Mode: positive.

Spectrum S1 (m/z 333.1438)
188.0704	100	C11H10NO2+
159.0916	98	C10H11N2+
85.0284	58	C4H5O2+
287.1383	51	C16H19N2O3+
269.1280	39	C16H17N2O2+
297.1225	23	C17H17N2O3+
130.0651	23	C9H8N+
315.1328	23	C17H19N2O4+
146.0599	20	C9H8NO+
101.0596	20	C5H9O2+
205.0972	18	C11H13N2O2+
111.0440	16	C6H7O2+
251.1178	15	C16H15N2O+
129.0546	11	C6H9O3+
170.0599	11	C11H8NO+
201.0544	10	C12H9O3+
135.1169	8	C10H15+
60.0812	8	C3H10N+
187.0874	7	C11H11N2O+
83.0492	7	C5H7O+
55.0547	6	C4H7+
147.0651	6
255.1590	6
223.1225	6	C15H15N2+
81.0700	5	C6H9+
185.0706	5	C11H9N2O+
95.0854	5	C7H11+
132.0809	5	C9H10N+
149.0596	5	C9H9O2+
86.0318	5
153.1272	5	C10H17O+
288.1411	5
189.0739	5
168.0655	4	C8H10NO3+
93.0697	4	C7H9+
Call: C17H21N2O5+; most likely C17H20N2O5 as [M+H]+. No structure assigned. Class: Carboxylic acids and derivatives. Estimated probability 0.98. It comes off at 3.3 min.
Possible structures for C17H20N2O5 [M+H]+ (probability): O=C(O)CCCCC(=O)NC(Cc1c[nH]c2ccccc12)C(=O)O (in silico) (0.10); not listed (0.90)

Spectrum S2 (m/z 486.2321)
85.0285	100	C4H5O2+
144.0807	63	C10H10N+
486.2320	27	C21H37NNaO10+ (precursor)
310.2007	15	C17H28NO4+
309.1602	14
121.1013	13	C9H13+
114.0662	12
145.0843	10
69.0337	8	C4H5O+
93.0699	8	C7H9+
141.0182	8	C6H5O4+
61.0400	7
251.1279	7	C14H19O4+
310.1637	7
309.1097	7
84.0444	6	C4H6NO+
161.1077	6
79.0544	6	C6H7+
107.0491	6	C7H7O+
151.0752	6	C9H11O2+
131.0858	5	C10H11+
107.0854	5	C8H11+
233.1540	5	C15H21O2+
84.0809	5	C5H10N+
97.0281	4	C5H5O2+
310.1117	4
109.1012	4	C8H13+
Call: Ion formula probably C21H37NNaO10+. This ion alone may not settle the call. Estimated probability 0.62. It comes off at 3.5 min.

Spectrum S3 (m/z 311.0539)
122.0269	100	C3H8NO2S+
130.0498	43	C5H8NO3+
134.0092	41	C4H8NS2+
164.0376	35	C5H10NO3S+
89.0419	27	C4H9S+
88.0393	17	C3H6NO2+
182.0125	14	C5H12NS3+
76.0217	11	C2H6NS+
84.0444	10	C4H6NO+
118.0320	10	C4H8NOS+
146.0270	9	C5H8NO2S+
85.0284	7	C4H5O2+
87.0263	7	C4H7S+
137.0421	4	C8H9S+
148.0247	4	C5H10NS2+
Call: [M+H]+ of C10H18N2O3S3; best candidate, uncertain: CSCCCNC(=S)SCC(NC(C)=O)C(=O)O. Class: Carboxylic acids and derivatives. Estimated probability 0.64. It comes off at 3.4 min.
Possible structures for C10H18N2O3S3 [M+H]+ (probability): CSCCCNC(=S)SCC(NC(C)=O)C(=O)O (0.64); not listed (0.36)

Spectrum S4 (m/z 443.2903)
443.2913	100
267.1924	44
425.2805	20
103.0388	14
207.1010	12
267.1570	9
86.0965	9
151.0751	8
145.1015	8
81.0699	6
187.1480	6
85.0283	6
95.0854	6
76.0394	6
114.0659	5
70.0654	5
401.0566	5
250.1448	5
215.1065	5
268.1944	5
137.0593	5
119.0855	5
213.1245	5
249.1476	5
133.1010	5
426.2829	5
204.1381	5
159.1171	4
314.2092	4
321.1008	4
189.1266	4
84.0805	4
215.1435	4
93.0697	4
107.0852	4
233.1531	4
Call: Losses from the precursor: H2O to 425.2805. Low-mass fragments fit 159.1171 C12H15+, 145.1015 C11H13+, 133.1010 C10H13+, 119.0855 C9H11+, 114.0659 C4H8N3O+, 107.0852 C8H11+, 103.0388 C4H7O3+, 95.0854 C7H11+, 93.0697 C7H9+, 86.0965 C5H12N+, 85.0283 C4H5O2+, 84.0805 C5H10N+, 81.0699 C6H9+, 76.0394 C2H6NO2+, 70.0654 C4H8N+. It comes off at 3.5 min.

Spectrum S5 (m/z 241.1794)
223.1693	100	C14H23O2+
205.1587	38	C14H21O+
107.0855	29	C8H11+
71.0494	28	C4H7O+
137.0959	24	C9H13O+
81.0700	23	C6H9+
95.0855	23	C7H11+
135.1167	20	C10H15+
121.1011	20	C9H13+
109.1011	19	C8H13+
125.0960	18	C8H13O+
93.0698	18	C7H9+
149.1324	18	C11H17+
162.0912	18
187.1480	17	C14H19+
76.0395	16
133.1011	12
180.1013	12
145.1012	12	C11H13+
163.1118	10	C11H15O+
119.0855	10	C9H11+
83.0856	10	C6H11+
67.0545	9	C5H7+
69.0701	9	C5H9+
147.1169	9	C11H15+
177.1632	9	C13H21+
99.0805	8	C6H11O+
97.0648	8	C6H9O+
159.1168	7	C12H15+
105.0698	7	C8H9+
111.0804	7	C7H11O+
205.1227	7
177.1277	6	C12H17O+
163.1484	6	C12H19+
204.1014	6
241.1786	6	C14H25O3+ (precursor)
Call: C14H25O3+; most likely C14H24O3 as [M+H]+. No structure assigned. Estimated probability 0.73. It comes off at 3.3 min.

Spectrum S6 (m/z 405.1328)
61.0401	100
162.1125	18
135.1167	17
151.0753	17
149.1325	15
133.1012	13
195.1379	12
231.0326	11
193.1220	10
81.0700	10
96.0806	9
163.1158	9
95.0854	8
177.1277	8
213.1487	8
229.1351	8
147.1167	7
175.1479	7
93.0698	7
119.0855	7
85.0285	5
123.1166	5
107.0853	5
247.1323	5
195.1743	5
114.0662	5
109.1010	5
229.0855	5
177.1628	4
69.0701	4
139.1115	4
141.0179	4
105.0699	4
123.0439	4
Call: Ranked ion formulas (unconfirmed): C16H25N2O8S+, score 0.11. Low-mass fragments fit 162.1125 C7H16NO3+, 149.1325 C11H17+, 147.1167 C11H15+, 135.1167 C10H15+, 133.1012 C10H13+, 123.1166 C9H15+, 119.0855 C9H11+, 107.0853 C8H11+, 96.0806 C6H10N+, 95.0854 C7H11+, 93.0698 C7H9+, 85.0285 C4H5O2+, 81.0700 C6H9+. It comes off at 3.6 min.

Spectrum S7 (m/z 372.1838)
191.1428	100	C13H19O+
85.0284	97	C4H5O2+
147.1167	79	C11H15+
209.1535	68	C13H21O2+
193.1222	58	C12H17O2+
165.1275	38	C11H17O+
133.1011	37	C10H13+
123.1167	36	C9H15+
69.0338	35	C4H5O+
60.0812	33	C3H10N+
173.1326	30	C13H17+
125.0960	29	C8H13O+
121.1010	23	C9H13+
81.0701	21	C6H9+
107.0855	18	C8H11+
105.0699	18	C8H9+
95.0854	18	C7H11+
175.1115	17	C12H15O+
122.0268	16	C3H8NO2S+
135.0804	14	C9H11O+
149.1326	13	C11H17+
135.1167	12	C10H15+
153.0912	12	C9H13O2+
67.0546	12	C5H7+
119.0854	12	C9H11+
109.1011	12	C8H13+
151.1118	11	C10H15O+
93.0698	11	C7H9+
149.0961	11	C10H13O+
144.1017	10	C7H14NO2+
167.1069	10	C10H15O2+
163.1480	10	C12H19+
164.0375	9	C5H10NO3S+
91.0539	8	C7H7+
145.1006	8	C11H13+
229.1425	8	C12H21O4+
Call: C18H30NO5S+; most likely C18H29NO5S as [M+H]+. No structure assigned. Estimated probability 0.88. It comes off at 3.5 min.

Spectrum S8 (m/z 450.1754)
274.1432	100	C16H20NO3+
203.0701	67	C12H11O3+
255.2106	47	C19H27+
203.1430	42	C14H19O+
221.1535	34	C14H21O2+
161.1324	24	C12H17+
147.1168	19	C11H15+
256.2138	18
175.1480	18	C13H19+
329.2106	18
137.0597	17	C8H9O2+
159.1168	16	C12H15+
119.0855	14	C9H11+
141.0180	14	C6H5O4+
239.1641	12	C14H23O3+
105.0698	12	C8H9+
81.0700	12	C6H9+
95.0855	12	C7H11+
147.0803	11	C10H11O+
107.0854	11	C8H11+
133.1010	11	C10H13+
185.1324	11	C14H17+
93.0699	11	C7H9+
145.1010	10	C11H13+
195.1376	10	C12H19O2+
135.1165	9	C10H15+
85.0284	9	C4H5O2+
121.1010	9	C9H13+
61.0401	9
173.1326	9	C13H17+
122.0268	8
131.0855	8	C10H11+
109.1011	7	C8H13+
139.0749	7	C8H11O2+
275.1460	7
71.0493	7	C4H7O+
Call: C22H28NO9+; most likely C22H27NO9 as [M+H]+. No structure assigned. A better scan would help confirm this. Estimated probability 0.85. It comes off at 3.4 min.
Possible structures for C22H27NO9 [M+H]+ (probability): O=C(O)C1OC(Oc2cc(C=CC=CC(=O)N3CCCCC3)ccc2O)C(O)C(O)C1O (0.16); O=C(O)C1OC(Oc2ccc(C=CC=CC(=O)N3CCCCC3)cc2O)C(O)C(O)C1O (in silico) (0.06); not listed (0.78)

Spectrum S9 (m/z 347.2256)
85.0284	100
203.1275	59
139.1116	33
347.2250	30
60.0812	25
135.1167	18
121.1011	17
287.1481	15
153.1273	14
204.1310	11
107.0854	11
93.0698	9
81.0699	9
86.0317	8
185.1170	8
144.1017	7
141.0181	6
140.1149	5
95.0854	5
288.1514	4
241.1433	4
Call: Low-mass fragments fit 153.1273 C10H17O+, 144.1017 C7H14NO2+, 139.1116 C9H15O+, 135.1167 C10H15+, 121.1011 C9H13+, 107.0854 C8H11+, 93.0698 C7H9+, 85.0284 C4H5O2+, 81.0699 C6H9+, 60.0812 C3H10N+. It comes off at 3.2 min.

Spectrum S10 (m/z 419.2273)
109.1012	100	C8H13+
189.1638	46	C14H21+
207.1744	35	C14H23O+
167.1066	31	C10H15O2+
191.1065	31	C12H15O2+
121.1012	24	C9H13+
209.1173	24	C12H17O3+
163.1115	19	C11H15O+
107.0856	19	C8H11+
227.1284	16	C12H19O4+
95.0492	16	C6H7O+
81.0700	15	C6H9+
147.1168	14	C11H15+
95.0855	13	C7H11+
135.1169	12	C10H15+
123.1169	12	C9H15+
85.0286	12	C4H5O2+
181.1220	11	C11H17O2+
119.0854	11	C9H11+
133.1013	11	C10H13+
180.1022	10
159.0288	10	C6H7O5+
67.0545	10	C5H7+
93.0698	9	C7H9+
97.1012	9	C7H13+
243.1128	9
225.1850	8	C14H25O2+
145.1012	8	C11H13+
105.0699	7	C8H9+
161.1326	7	C12H17+
141.0180	7	C6H5O4+
149.0964	7	C10H13O+
69.0702	6	C5H9+
127.0754	6	C7H11O2+
99.0439	6	C5H7O2+
83.0856	6	C6H11+
Call: Ion formula probably C20H35O9+. Estimated probability 0.82. It comes off at 3.5 min.

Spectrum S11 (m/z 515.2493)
130.0498	100	C5H8NO3+
170.0600	55	C11H8NO+
147.0763	43	C5H11N2O3+
271.1647	41	C13H23N2O4+
129.0657	37	C5H9N2O2+
125.0960	32	C8H13O+
84.0444	27	C4H6NO+
101.0709	22	C4H9N2O+
97.1011	14	C7H13+
142.1226	14	C8H16NO+
254.1382	12	C13H20NO4+
83.0604	10	C4H7N2+
55.0547	6	C4H7+
Call: Ion formula probably C26H35N4O7+. Estimated probability 0.81. It comes off at 3.2 min.

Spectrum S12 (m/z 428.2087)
165.0910	100	C10H13O2+
120.0808	84	C8H10N+
235.1077	73
235.1691	15	C15H23O2+
177.1272	11	C12H17O+
166.0842	10
263.1024	9
217.1587	9	C15H21O+
276.1258	9	C12H22NO4S+
218.0813	9	C12H12NO3+
187.1482	8	C14H19+
199.1478	8	C15H19+
107.0855	7	C8H11+
253.1786	7	C15H25O3+
130.0649	6	C9H8N+
95.0855	6	C7H11+
189.1638	6	C14H21+
85.0285	6	C4H5O2+
133.1011	6	C10H13+
81.0700	6	C6H9+
203.1100	5	C10H19O2S+
105.0699	5	C8H9+
123.1169	5	C9H15+
119.0854	5	C9H11+
251.1620	5
189.1035	4
109.1010	4	C8H13+
141.0181	4	C6H5O4+
157.1011	4	C12H13+
253.1413	4
Call: C21H34NO6S+; most likely C21H33NO6S as [M+H]+. No structure assigned. Estimated probability 0.84. It comes off at 3.3 min.
Possible structures for C21H33NO6S [M+H]+ (probability): Cc1c(C)c2c(c(C)c1O)CCC(C)(CCCC(C)C(=O)NCCS(=O)(=O)O)O2 (in silico) (0.12); not listed (0.88)

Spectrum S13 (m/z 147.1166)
147.1167	100	C11H15+ (precursor)
119.0855	73	C9H11+
105.0698	65	C8H9+
91.0542	44	C7H7+
86.0601	31
100.0756	13
67.0546	8	C5H7+
84.0444	8
55.0547	7	C4H7+
84.0807	6
118.0654	6
130.0500	5
79.0543	5	C6H7+
81.0701	5	C6H9+
69.0701	5	C5H9+
93.0698	4	C7H9+
82.0653	4
61.0400	4
100.1118	4
119.0491	4
61.0110	4
145.1012	3
123.9646	3
Call: Ion formula C11H15+; adduct and structure open. A better scan would help confirm this. Estimated probability 0.98. It comes off at 3.4 min.

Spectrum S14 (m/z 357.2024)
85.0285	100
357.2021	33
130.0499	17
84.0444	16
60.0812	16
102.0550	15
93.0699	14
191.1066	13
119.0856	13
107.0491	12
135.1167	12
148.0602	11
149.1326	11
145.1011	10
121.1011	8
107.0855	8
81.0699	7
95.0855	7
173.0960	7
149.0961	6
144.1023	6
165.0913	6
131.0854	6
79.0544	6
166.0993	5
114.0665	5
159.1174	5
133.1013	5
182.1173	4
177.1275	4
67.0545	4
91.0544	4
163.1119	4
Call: Ranked ion formulas (unconfirmed): C17H29N2O6+, score 0.35. Low-mass fragments fit 149.1326 C11H17+, 149.0961 C10H13O+, 145.1011 C11H13+, 144.1023 C7H14NO2+, 135.1167 C10H15+, 131.0854 C10H11+, 130.0499 C5H8NO3+, 121.1011 C9H13+, 119.0856 C9H11+, 107.0855 C8H11+, 107.0491 C7H7O+, 102.0550 C4H8NO2+, 95.0855 C7H11+, 93.0699 C7H9+, 85.0285 C4H5O2+, 84.0444 C4H6NO+, 81.0699 C6H9+, 79.0544 C6H7+, 60.0812 C3H10N+. It comes off at 3.5 min.

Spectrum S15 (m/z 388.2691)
135.1167	100	C10H15+
149.1325	89	C11H17+
109.1012	65	C8H13+
193.1586	56	C13H21O+
175.1481	48	C13H19+
211.1691	37	C13H23O2+
119.0855	36	C9H11+
93.0698	24	C7H9+
107.0855	24	C8H11+
85.0284	23	C4H5O2+
133.1011	21	C10H13+
95.0855	21	C7H11+
121.1011	21	C9H13+
81.0700	19	C6H9+
136.1202	18
99.0804	17	C6H11O+
194.1621	16
388.2699	15	C20H38NO6+ (precursor)
195.1378	14	C12H19O2+
176.1514	13
177.1273	12	C12H17O+
212.1726	11
69.0701	11	C5H9+
149.0962	11	C10H13O+
137.0961	10	C9H13O+
110.1044	10
167.1430	10	C11H19O+
141.0181	9	C6H5O4+
79.0543	9	C6H7+
71.0858	8	C5H11+
67.0545	8	C5H7+
213.1483	8	C12H21O3+
151.1481	8	C11H19+
123.1167	7	C9H15+
123.0804	7	C8H11O+
120.0887	7
Call: Ion formula C20H38NO6+; adduct and structure open. A better scan would help confirm this. Estimated probability 0.91. It comes off at 3.3 min.

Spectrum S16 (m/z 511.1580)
267.0736	100	C13H12N2NaO3+
98.0212	28	C2H5NNaO2+
192.0419	23	C11H7NNaO+
170.0599	15	C11H8NO+
268.0772	5
139.0751	4	C8H11O2+
Call: Ion formula probably C26H24N4NaO6+. Estimated probability 0.81. It comes off at 3.1 min.

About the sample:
Source: Homo sapiens
Mass spectrometer: Q Exactive
Run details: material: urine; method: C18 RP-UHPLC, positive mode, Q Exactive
Data set: IIN - Seed Urine Data
Keywords: Urine, Diabetes, Human
Accession: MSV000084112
